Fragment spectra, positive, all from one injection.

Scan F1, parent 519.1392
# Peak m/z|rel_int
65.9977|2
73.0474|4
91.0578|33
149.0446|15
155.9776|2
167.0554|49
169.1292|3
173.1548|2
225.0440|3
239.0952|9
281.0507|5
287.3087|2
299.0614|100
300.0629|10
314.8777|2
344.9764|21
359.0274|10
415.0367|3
Likely siloxane background ion. Retention time: 0.4 min.

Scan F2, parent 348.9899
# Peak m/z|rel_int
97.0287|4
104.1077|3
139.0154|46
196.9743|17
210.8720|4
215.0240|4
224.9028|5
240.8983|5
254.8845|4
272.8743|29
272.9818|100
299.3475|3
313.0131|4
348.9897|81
Ion formula C9H18Cl3NaO4P+; adduct and structure open. Retention time: 0.4 min.

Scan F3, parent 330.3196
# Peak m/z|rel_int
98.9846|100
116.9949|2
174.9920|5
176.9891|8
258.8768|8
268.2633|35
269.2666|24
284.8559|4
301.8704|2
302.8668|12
Tentative composition C19H41N2O2+. The selected precursor is its M+1 isotope peak. Retention time: 0.5 min.

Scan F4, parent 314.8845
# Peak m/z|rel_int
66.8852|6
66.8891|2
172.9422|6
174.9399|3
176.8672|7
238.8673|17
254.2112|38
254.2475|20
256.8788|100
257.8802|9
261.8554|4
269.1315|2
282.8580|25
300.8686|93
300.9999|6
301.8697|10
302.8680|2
Likely inorganic or metal-containing ion. Retention time: 0.5 min.

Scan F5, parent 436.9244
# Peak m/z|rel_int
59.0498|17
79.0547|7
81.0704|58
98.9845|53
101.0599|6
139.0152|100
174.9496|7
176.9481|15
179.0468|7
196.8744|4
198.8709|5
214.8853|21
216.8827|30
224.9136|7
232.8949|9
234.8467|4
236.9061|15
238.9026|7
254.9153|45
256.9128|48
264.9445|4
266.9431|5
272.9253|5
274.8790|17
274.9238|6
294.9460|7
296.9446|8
Likely inorganic or metal-containing ion. Retention time: 0.5 min.

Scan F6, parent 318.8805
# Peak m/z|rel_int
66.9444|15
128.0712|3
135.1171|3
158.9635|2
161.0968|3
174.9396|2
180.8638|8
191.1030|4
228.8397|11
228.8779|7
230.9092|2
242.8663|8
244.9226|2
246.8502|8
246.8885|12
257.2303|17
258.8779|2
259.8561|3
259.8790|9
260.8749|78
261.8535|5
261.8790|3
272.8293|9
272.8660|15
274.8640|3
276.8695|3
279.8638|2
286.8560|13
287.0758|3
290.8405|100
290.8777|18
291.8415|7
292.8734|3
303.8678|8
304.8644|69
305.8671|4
Likely inorganic or metal-containing ion. Retention time: 0.5 min.

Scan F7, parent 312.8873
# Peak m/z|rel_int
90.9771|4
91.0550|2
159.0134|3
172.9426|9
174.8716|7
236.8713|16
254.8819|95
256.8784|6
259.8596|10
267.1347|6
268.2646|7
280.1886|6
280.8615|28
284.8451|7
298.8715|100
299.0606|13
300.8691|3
Likely inorganic or metal-containing ion. Retention time: 0.5 min.

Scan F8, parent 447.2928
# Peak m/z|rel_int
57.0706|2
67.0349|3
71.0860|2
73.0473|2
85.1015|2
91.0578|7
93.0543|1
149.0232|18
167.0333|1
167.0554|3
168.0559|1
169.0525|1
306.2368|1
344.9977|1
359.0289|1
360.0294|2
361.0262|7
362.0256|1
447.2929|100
Ion formula C21H44NaO8+; adduct and structure open. This ion alone may not settle the call. Retention time: 0.5 min.

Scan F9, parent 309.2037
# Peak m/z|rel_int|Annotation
57.0343|9|C3H5O+
59.0499|100|C3H7O+
67.0636|2|
117.0912|15|C6H13O2+
250.8849|2|
280.8487|5|
294.8362|6|
309.2052|12|C16H30NaO4+ (precursor)
Tentative composition C16H30NaO4+. The call may need more than this one scan. Retention time: 0.5 min.
Structure candidates for C16H30O4 [M+Na]+, most likely first: 2,2,4-Trimethyl-1,3-pentadienol diisobutyrate, CC(C)C(=O)OCC(C)(C)C(OC(=O)C(C)C)C(C)C 0.43 | (3-butanoyloxy-2,2,4-trimethylpentyl) butanoate, CCCC(=O)OCC(C)(C)C(OC(=O)CCC)C(C)C 0.04 | 2,4,4-trimethylpentane-1,3-diyl bis(2-methylpropanoate), CC(C)C(=O)OCC(C)C(OC(=O)C(C)C)C(C)(C)C 0.04 | not listed 0.49

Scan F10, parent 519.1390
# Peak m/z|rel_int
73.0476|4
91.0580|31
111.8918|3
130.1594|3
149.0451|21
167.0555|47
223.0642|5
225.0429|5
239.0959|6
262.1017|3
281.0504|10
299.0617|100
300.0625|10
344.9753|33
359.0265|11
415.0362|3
Likely siloxane background ion. Retention time: 0.5 min.

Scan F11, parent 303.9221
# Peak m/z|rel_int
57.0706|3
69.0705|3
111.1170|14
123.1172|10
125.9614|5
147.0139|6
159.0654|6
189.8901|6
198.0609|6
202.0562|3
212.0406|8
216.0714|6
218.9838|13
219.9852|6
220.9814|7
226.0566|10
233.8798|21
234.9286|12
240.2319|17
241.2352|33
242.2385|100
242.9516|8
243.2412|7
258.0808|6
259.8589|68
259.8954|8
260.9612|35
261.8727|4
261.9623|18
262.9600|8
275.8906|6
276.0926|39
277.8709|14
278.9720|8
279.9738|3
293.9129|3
Likely inorganic or metal-containing ion. This scan alone may not settle the call. Retention time: 0.6 min.

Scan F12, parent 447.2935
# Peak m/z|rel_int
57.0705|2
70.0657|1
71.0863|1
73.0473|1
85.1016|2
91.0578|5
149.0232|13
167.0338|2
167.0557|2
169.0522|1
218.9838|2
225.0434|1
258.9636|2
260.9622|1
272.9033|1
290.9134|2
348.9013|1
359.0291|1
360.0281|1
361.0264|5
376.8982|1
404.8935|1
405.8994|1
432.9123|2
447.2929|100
Ion formula C21H44NaO8+; adduct and structure open. This ion alone may not settle the call. Retention time: 0.6 min.

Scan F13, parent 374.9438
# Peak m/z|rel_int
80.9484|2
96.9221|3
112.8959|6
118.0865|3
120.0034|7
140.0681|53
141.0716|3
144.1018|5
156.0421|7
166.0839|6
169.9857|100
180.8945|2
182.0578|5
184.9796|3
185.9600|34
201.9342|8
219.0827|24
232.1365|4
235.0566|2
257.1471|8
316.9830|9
Likely inorganic or metal-containing ion. Retention time: 0.8 min.

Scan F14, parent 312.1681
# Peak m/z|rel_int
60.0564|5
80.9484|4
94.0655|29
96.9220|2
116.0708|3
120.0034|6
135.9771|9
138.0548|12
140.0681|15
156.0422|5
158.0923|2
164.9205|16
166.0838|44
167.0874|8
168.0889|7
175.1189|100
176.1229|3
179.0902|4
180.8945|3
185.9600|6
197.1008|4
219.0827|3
Small ions: 168.0889 C6H10N5O+, 94.0655 C6H8N+. Formula: undetermined. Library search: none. Retention time: 0.8 min.

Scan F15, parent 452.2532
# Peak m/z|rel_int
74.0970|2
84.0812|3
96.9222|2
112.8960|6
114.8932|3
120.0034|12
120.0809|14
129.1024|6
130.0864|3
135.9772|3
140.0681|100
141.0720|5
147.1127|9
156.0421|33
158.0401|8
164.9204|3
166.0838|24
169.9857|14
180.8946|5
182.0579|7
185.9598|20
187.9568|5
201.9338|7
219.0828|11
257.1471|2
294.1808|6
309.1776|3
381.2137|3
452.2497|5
Small ions: 129.1024 C6H13N2O+, 120.0809 C8H10N+. Formula: undetermined. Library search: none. Retention time: 0.8 min.

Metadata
Source: Vulcanidas insolatus
Mass spectrometer: Q Exactive
Preparation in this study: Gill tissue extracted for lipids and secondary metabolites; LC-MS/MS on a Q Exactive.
Sample: material: gill tissue
Dataset: Bathymodiolus comp
Accession: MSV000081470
